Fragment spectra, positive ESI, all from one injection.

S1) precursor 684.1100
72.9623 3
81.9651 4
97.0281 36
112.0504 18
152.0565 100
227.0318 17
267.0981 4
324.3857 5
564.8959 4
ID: Small ions: 112.0504 C4H6N3O+, 97.0281 C5H5O2+. tR 47 s.

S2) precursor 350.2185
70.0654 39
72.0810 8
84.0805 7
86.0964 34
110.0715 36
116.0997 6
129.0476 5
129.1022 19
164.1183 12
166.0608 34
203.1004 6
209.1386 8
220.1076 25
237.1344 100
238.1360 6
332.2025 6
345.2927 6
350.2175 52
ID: Ion formula probably C17H28N5O3+. Estimated probability 0.74. tR 119 s.
Assigned peaks: m/z 350.2175 C17H28N5O3+ precursor; m/z 237.1344 C11H17N4O2+; m/z 220.1076 C11H14N3O2+; m/z 209.1386 C10H17N4O+; m/z 166.0608 C7H8N3O2+; m/z 164.1183 C9H14N3+; m/z 129.1022 C6H13N2O+; m/z 110.0715 C5H8N3+; m/z 86.0964 C5H12N+; m/z 84.0805 C5H10N+; m/z 72.0810 C4H10N+; m/z 70.0654 C4H8N+

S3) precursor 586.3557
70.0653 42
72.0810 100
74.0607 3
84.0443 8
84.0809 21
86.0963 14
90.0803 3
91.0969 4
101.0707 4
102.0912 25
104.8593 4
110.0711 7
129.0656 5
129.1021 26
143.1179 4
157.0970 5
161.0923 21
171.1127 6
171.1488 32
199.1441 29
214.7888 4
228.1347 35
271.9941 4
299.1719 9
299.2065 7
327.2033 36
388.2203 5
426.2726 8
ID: Ion formula probably C26H48N7O8+. Estimated probability 0.71. tR 136 s.
Assigned peaks: m/z 299.2065 C14H27N4O3+; m/z 299.1719 C13H23N4O4+; m/z 228.1347 C10H18N3O3+; m/z 199.1441 C10H19N2O2+; m/z 171.1488 C9H19N2O+; m/z 171.1127 C8H15N2O2+; m/z 161.0923 C6H13N2O3+; m/z 157.0970 C7H13N2O2+; m/z 129.1021 C6H13N2O+; m/z 129.0656 C5H9N2O2+; m/z 110.0711 C5H8N3+; m/z 102.0912 C5H12NO+; m/z 101.0707 C4H9N2O+; m/z 86.0963 C5H12N+; m/z 84.0809 C5H10N+; m/z 84.0443 C4H6NO+; m/z 72.0810 C4H10N+; m/z 70.0653 C4H8N+

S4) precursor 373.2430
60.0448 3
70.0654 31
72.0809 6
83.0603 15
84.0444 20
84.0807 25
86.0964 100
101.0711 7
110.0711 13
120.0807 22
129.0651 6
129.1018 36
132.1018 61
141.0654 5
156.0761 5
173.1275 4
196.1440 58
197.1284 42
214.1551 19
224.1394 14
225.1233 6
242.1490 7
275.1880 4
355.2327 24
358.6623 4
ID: [M+H]+ of C17H32N4O5; a weak lead is Gln-Leu-Ile, CCC(C)C(NC(=O)C(CC(C)C)NC(=O)C(N)CCC(N)=O)C(=O)O or something close to it. Estimated probability 0.52. tR 161 s.
Ranked candidates for C17H32N4O5 [M+H]+: Gln-Ile-Leu, CCC(C)C(NC(=O)C(N)CCC(N)=O)C(=O)NC(CC(C)C)C(=O)O, p=8%; Gln-Leu-Ile, CCC(C)C(NC(=O)C(CC(C)C)NC(=O)C(N)CCC(N)=O)C(=O)O, p=5%; Gln-Leu-Leu, CC(C)CC(NC(=O)C(CC(C)C)NC(=O)C(N)CCC(N)=O)C(=O)O, p=5%; something else, p=82%
Assigned peaks: m/z 355.2327 C17H31N4O4+ (loss of H2O); m/z 242.1490 C11H20N3O3+; m/z 225.1233 C11H17N2O3+; m/z 224.1394 C11H18N3O2+; m/z 214.1551 C10H20N3O2+; m/z 197.1284 C10H17N2O2+; m/z 196.1440 C10H18N3O+; m/z 156.0761 C6H10N3O2+; m/z 141.0654 C6H9N2O2+; m/z 132.1018 C6H14NO2+; m/z 129.1018 C6H13N2O+; m/z 129.0651 C5H9N2O2+; m/z 120.0807 C8H10N+; m/z 110.0711 C5H8N3+; m/z 101.0711 C4H9N2O+; m/z 86.0964 C5H12N+; m/z 84.0807 C5H10N+; m/z 84.0444 C4H6NO+; m/z 83.0603 C4H7N2+; m/z 72.0809 C4H10N+; m/z 70.0654 C4H8N+

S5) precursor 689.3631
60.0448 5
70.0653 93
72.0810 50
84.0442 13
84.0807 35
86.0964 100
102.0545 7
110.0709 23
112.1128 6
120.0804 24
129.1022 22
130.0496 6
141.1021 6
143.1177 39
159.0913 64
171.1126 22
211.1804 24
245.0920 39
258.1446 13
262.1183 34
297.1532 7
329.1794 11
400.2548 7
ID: Ion formula probably C32H49N8O9+. Estimated probability 0.59. tR 191 s.
Assigned peaks: m/z 329.1794 C13H29O9+; m/z 297.1532 C12H25O8+; m/z 262.1183 C13H16N3O3+; m/z 258.1446 C11H20N3O4+; m/z 245.0920 C13H13N2O3+; m/z 211.1804 C12H23N2O+; m/z 171.1126 C8H15N2O2+; m/z 159.0913 C10H11N2+; m/z 143.1177 C7H15N2O+; m/z 141.1021 C7H13N2O+; m/z 130.0496 C5H8NO3+; m/z 129.1022 C6H13N2O+; m/z 120.0804 C8H10N+; m/z 112.1128 C7H14N+; m/z 110.0709 C5H8N3+; m/z 102.0545 C4H8NO2+; m/z 86.0964 C5H12N+; m/z 84.0807 C5H10N+; m/z 84.0442 C4H6NO+; m/z 72.0810 C4H10N+; m/z 70.0653 C4H8N+; m/z 60.0448 C2H6NO+

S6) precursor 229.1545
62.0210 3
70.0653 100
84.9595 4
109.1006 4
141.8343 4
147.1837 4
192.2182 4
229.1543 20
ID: Small ions: 70.0653 C4H8N+. Candidate ion formulas, none certain: C11H21N2O3+ (59% of fragment height). tR 192 s.

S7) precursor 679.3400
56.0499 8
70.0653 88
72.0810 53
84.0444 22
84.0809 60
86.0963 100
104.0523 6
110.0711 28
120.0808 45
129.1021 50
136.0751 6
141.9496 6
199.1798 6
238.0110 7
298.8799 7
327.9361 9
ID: Small ions: 129.1021 C6H13N2O+, 120.0808 C8H10N+, 110.0711 C5H8N3+, 86.0963 C5H12N+, 84.0809 C5H10N+, 84.0444 C4H6NO+, 72.0810 C4H10N+, 70.0653 C4H8N+, 56.0499 C3H6N+. tR 219 s.

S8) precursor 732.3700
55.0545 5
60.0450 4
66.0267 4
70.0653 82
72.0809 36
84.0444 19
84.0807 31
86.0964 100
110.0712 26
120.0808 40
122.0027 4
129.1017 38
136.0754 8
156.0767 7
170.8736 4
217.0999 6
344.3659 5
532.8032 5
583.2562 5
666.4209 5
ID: Small ions: 156.0767 C6H10N3O2+, 136.0754 C8H10NO+, 120.0808 C8H10N+, 110.0712 C5H8N3+, 86.0964 C5H12N+, 84.0807 C5H10N+, 84.0444 C4H6NO+, 72.0809 C4H10N+, 70.0653 C4H8N+. Candidate ion formulas, none certain: C38H58N3O7S2+ (87% of fragment height). tR 220 s.

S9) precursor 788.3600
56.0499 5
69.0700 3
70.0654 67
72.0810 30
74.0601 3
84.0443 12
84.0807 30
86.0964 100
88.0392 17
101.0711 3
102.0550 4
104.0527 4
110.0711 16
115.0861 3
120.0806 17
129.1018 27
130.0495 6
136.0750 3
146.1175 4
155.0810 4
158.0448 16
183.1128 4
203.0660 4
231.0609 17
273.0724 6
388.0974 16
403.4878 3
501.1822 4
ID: Small ions: 158.0448 C6H8NO4+, 130.0495 C5H8NO3+, 129.1018 C6H13N2O+, 120.0806 C8H10N+, 110.0711 C5H8N3+, 88.0392 C3H6NO2+, 86.0964 C5H12N+, 84.0807 C5H10N+, 84.0443 C4H6NO+, 72.0810 C4H10N+, 70.0654 C4H8N+, 56.0499 C3H6N+. tR 222 s.

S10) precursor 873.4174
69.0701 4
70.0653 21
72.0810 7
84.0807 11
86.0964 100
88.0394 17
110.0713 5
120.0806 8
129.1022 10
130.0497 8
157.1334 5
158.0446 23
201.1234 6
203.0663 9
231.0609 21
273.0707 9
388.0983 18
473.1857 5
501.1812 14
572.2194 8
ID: Small ions: 158.0446 C6H8NO4+, 157.1334 C8H17N2O+, 130.0497 C5H8NO3+, 129.1022 C6H13N2O+, 120.0806 C8H10N+, 110.0713 C5H8N3+, 88.0394 C3H6NO2+, 86.0964 C5H12N+, 84.0807 C5H10N+, 72.0810 C4H10N+, 70.0653 C4H8N+. tR 223 s.

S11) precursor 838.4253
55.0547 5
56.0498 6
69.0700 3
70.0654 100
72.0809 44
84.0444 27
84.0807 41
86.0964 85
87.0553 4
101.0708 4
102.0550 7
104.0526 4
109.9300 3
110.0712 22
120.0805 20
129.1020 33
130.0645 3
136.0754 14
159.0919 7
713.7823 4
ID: Small ions: 159.0919 C10H11N2+, 136.0754 C8H10NO+, 129.1020 C6H13N2O+, 120.0805 C8H10N+, 110.0712 C5H8N3+, 102.0550 C4H8NO2+, 86.0964 C5H12N+, 84.0807 C5H10N+, 84.0444 C4H6NO+, 72.0809 C4H10N+, 70.0654 C4H8N+, 56.0498 C3H6N+, 55.0547 C4H7+. tR 248 s.

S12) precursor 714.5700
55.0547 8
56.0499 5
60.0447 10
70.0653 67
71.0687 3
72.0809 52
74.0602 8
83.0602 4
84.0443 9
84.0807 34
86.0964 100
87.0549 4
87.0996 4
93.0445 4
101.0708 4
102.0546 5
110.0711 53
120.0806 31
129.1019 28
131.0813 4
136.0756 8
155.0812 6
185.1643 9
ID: Small ions: 155.0812 C7H11N2O2+, 136.0756 C8H10NO+, 129.1019 C6H13N2O+, 120.0806 C8H10N+, 110.0711 C5H8N3+, 102.0546 C4H8NO2+, 86.0964 C5H12N+, 84.0807 C5H10N+, 84.0443 C4H6NO+, 74.0602 C3H8NO+, 72.0809 C4H10N+, 70.0653 C4H8N+, 60.0447 C2H6NO+, 56.0499 C3H6N+, 55.0547 C4H7+. tR 268 s.

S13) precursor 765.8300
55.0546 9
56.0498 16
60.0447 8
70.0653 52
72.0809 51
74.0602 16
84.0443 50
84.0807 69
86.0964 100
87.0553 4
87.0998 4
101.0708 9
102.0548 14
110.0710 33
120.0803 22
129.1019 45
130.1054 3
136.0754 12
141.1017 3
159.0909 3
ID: Small ions: 136.0754 C8H10NO+, 129.1019 C6H13N2O+, 120.0803 C8H10N+, 110.0710 C5H8N3+, 102.0548 C4H8NO2+, 101.0708 C4H9N2O+, 86.0964 C5H12N+, 84.0807 C5H10N+, 84.0443 C4H6NO+, 74.0602 C3H8NO+, 72.0809 C4H10N+, 70.0653 C4H8N+, 60.0447 C2H6NO+, 56.0498 C3H6N+, 55.0546 C4H7+. tR 270 s.

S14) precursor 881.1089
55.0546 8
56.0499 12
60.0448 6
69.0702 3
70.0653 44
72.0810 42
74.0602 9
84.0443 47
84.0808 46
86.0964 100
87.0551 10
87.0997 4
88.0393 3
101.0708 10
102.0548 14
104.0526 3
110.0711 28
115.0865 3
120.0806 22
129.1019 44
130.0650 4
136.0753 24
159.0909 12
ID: Small ions: 159.0909 C10H11N2+, 136.0753 C8H10NO+, 129.1019 C6H13N2O+, 120.0806 C8H10N+, 110.0711 C5H8N3+, 102.0548 C4H8NO2+, 101.0708 C4H9N2O+, 87.0551 C3H7N2O+, 86.0964 C5H12N+, 84.0808 C5H10N+, 84.0443 C4H6NO+, 74.0602 C3H8NO+, 72.0810 C4H10N+, 70.0653 C4H8N+, 60.0448 C2H6NO+, 56.0499 C3H6N+, 55.0546 C4H7+. tR 271 s.

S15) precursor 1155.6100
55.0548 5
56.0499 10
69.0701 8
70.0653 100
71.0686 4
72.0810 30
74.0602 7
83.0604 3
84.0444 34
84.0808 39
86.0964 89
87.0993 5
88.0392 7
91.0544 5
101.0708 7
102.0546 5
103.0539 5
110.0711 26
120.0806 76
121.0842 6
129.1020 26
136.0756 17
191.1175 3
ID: Small ions: 136.0756 C8H10NO+, 129.1020 C6H13N2O+, 120.0806 C8H10N+, 110.0711 C5H8N3+, 103.0539 C8H7+, 102.0546 C4H8NO2+, 101.0708 C4H9N2O+, 91.0544 C7H7+, 88.0392 C3H6NO2+, 86.0964 C5H12N+, 84.0808 C5H10N+, 84.0444 C4H6NO+, 74.0602 C3H8NO+, 72.0810 C4H10N+, 70.0653 C4H8N+, 69.0701 C5H9+, 56.0499 C3H6N+. tR 274 s.

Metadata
Sample origin: Mus musculus
Mass spectrometer: Q Exactive
Preparation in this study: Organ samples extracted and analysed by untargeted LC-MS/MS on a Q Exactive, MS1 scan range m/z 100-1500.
Sex: female
Material: spleen
Dataset: ABX 3D Mouse Plates 22-28
